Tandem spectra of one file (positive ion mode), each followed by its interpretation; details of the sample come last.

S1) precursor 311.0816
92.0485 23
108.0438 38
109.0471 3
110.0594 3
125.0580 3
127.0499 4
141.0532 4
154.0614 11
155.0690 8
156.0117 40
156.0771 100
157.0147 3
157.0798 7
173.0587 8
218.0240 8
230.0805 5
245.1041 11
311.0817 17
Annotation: [M+H]+ of C12H14N4O4S, probably Sulfadimethoxine, COc1cc(NS(=O)(=O)c2ccc(N)cc2)nc(OC)n1. Retention 3.9 min.
Peaks:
92.0485 C6H6N+
108.0438 C6H6NO+
154.0614 C6H8N3O2+
156.0117 C6H6NO2S+
156.0771 C6H10N3O2+
218.0240 C6H8N3O4S+ loss of C6H7N
245.1041 C12H13N4O2+ loss of H2O2S
311.0817 C12H15N4O4S+ (precursor)
Ranked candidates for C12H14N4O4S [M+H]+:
Sulfadimethoxine, COc1cc(NS(=O)(=O)c2ccc(N)cc2)nc(OC)n1, p=0.79
sulphamoprine, COc1cc(OC)nc(NS(=O)(=O)c2ccc(N)cc2)n1, p=0.09
Sulfadoxine, COc1ncnc(NS(=O)(=O)c2ccc(N)cc2)c1OC, p=0.05
other, p=0.07

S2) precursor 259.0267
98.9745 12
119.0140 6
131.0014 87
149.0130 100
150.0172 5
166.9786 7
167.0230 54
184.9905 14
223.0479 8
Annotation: Likely metal adduct ion. Retention 3.9 min.

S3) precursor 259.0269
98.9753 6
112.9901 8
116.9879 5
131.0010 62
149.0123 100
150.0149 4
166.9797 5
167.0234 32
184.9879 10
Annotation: Likely metal adduct ion. Retention 4.5 min.

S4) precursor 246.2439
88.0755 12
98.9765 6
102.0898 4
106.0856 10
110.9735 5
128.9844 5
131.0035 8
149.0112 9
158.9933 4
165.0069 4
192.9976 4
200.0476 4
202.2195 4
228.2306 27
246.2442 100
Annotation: The ion is C14H32NO2+. This scan alone may not settle the call. Retention 4.5 min.

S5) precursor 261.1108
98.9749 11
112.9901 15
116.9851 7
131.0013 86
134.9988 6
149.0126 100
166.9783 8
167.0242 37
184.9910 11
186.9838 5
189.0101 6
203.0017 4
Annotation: Reads as calcium adduct ion (CaC7H22N2O4Na+). Retention 4.5 min.

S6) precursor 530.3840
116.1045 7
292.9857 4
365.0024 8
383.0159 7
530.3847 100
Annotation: Best ion formula, uncertain: C32H52NO5+. Retention 4.6 min.

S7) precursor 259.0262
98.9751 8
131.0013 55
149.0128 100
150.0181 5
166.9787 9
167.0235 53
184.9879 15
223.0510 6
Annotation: Likely metal adduct ion. Retention 4.7 min.

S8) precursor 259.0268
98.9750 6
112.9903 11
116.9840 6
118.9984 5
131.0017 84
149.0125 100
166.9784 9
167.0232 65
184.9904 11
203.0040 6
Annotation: Likely metal adduct ion. Retention 5.6 min.

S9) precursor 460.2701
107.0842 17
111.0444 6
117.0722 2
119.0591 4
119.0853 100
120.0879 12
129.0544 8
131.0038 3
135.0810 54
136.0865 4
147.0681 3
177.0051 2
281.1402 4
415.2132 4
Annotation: By mass alone: 119.0853 C9H11+. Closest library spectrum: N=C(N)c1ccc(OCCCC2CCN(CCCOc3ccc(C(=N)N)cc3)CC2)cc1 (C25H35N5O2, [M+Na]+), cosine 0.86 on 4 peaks; too weak to name it. Retention 5.8 min.

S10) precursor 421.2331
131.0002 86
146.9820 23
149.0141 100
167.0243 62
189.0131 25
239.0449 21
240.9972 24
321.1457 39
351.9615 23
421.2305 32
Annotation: [M+Na]+ of C18H39O7P, probably Tri(butoxyethyl)phosphate, CCCCOCCOP(=O)(OCCOCCCC)OCCOCCCC. Retention 6.9 min.
Peaks:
146.9820 C2H5NaO4P+
321.1457 C12H27NaO6P+
421.2305 C18H39NaO7P+ (precursor)
Ranked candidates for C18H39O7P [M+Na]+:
Tri(butoxyethyl)phosphate, CCCCOCCOP(=O)(OCCOCCCC)OCCOCCCC, p=0.81
other, p=0.19

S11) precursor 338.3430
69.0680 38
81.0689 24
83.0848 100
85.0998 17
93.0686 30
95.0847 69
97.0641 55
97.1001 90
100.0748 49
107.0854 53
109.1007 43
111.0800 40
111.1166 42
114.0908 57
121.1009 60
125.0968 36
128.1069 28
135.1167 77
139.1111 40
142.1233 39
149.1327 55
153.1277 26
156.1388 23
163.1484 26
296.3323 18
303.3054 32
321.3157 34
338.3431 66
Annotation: Likely formula C22H43NO ([M+H]+, ion C22H44NO+). Retention 9.3 min.
Peaks:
81.0689 C6H9+
83.0848 C6H11+
95.0847 C7H11+
97.0641 C6H9O+
97.1001 C7H13+
100.0748 C5H10NO+
107.0854 C8H11+
109.1007 C8H13+
111.0800 C7H11O+
111.1166 C8H15+
114.0908 C6H12NO+
121.1009 C9H13+
125.0968 C8H13O+
128.1069 C7H14NO+
135.1167 C10H15+
139.1111 C9H15O+
142.1233 C8H16NO+
149.1327 C11H17+
153.1277 C10H17O+
156.1388 C9H18NO+
163.1484 C12H19+
296.3323 C20H42N+ loss of C2H2O
303.3054 C22H39+ loss of H2O + NH3
321.3157 C22H41O+ loss of NH3
338.3431 C22H44NO+ (precursor)

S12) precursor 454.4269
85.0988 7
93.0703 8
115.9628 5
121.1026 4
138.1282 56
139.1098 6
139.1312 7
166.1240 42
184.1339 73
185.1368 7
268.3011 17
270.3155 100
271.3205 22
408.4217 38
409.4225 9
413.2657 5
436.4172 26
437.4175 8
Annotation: [M+H]+ of C28H55NO3; a weak lead is 10-(octadecylamino)-10-oxodecanoic acid, CCCCCCCCCCCCCCCCCCNC(=O)CCCCCCCCC(=O)O or something close to it. Class: Fatty Acyls. Retention 9.3 min.
Peaks:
93.0703 C7H9+
138.1282 C9H16N+
166.1240 C10H16NO+
184.1339 C10H18NO2+
268.3011 C18H38N+
270.3155 C18H40N+
408.4217 C27H54NO+ loss of CH2O2
436.4172 C28H54NO2+ loss of H2O
Ranked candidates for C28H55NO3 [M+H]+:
10-(octadecylamino)-10-oxodecanoic acid, CCCCCCCCCCCCCCCCCCNC(=O)CCCCCCCCC(=O)O, p=0.69
other, p=0.31

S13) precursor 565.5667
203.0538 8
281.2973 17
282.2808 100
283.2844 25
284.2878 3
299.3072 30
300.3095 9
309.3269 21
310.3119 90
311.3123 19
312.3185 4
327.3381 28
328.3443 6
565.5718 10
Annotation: Likely N-[2-(hexadecanoylamino)ethyl]octadecanamide, CCCCCCCCCCCCCCCCCC(=O)NCCNC(=O)CCCCCCCCCCCCCCC or a close isomer (C36H72N2O2, [M+H]+). Retention 9.9 min.
Peaks:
281.2973 C18H37N2+
282.2808 C18H36NO+
299.3072 C18H39N2O+
309.3269 C20H41N2+
310.3119 C20H40NO+
327.3381 C20H43N2O+
565.5718 C36H73N2O2+ (precursor)
Ranked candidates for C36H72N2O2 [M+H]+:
N-[2-(hexadecanoylamino)ethyl]octadecanamide, CCCCCCCCCCCCCCCCCC(=O)NCCNC(=O)CCCCCCCCCCCCCCC, p=0.73
other, p=0.27

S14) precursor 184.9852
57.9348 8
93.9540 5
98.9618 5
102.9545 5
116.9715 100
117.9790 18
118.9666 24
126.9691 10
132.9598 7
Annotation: Likely inorganic or metal-containing ion. Retention 9.9 min.

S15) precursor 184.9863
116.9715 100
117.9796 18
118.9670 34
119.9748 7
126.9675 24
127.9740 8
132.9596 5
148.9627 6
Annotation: Likely inorganic or metal-containing ion. Retention 9.9 min.

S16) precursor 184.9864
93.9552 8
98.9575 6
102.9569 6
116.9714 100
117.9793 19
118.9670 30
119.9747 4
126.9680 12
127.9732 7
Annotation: Likely inorganic or metal-containing ion. Retention 9.9 min.

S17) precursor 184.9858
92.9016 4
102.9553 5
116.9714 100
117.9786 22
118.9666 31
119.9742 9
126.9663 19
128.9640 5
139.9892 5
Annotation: Likely inorganic or metal-containing ion. Retention 10.0 min.

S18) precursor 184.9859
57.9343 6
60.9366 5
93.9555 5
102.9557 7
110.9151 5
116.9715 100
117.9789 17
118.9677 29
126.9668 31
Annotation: Likely inorganic or metal-containing ion. Retention 10.1 min.

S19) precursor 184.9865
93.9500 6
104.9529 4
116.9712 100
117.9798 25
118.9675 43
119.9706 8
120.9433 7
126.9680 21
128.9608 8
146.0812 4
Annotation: Likely inorganic or metal-containing ion. Retention 10.1 min.

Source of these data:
Organism or sample type: Malus domestica
Instrument: maXis
Study design: Metabolic profiling of apple cider and apple skin from four apple varieties (Fuji, Ribston Pippin, Newtown Pippin, Granny ). Samples were extracted with alcohol-water mixtures and analysed by LC-MS/MS. Solvent blanks and standard mixes serve as controls.
Material: apple cider
Strain: Fuji
Repository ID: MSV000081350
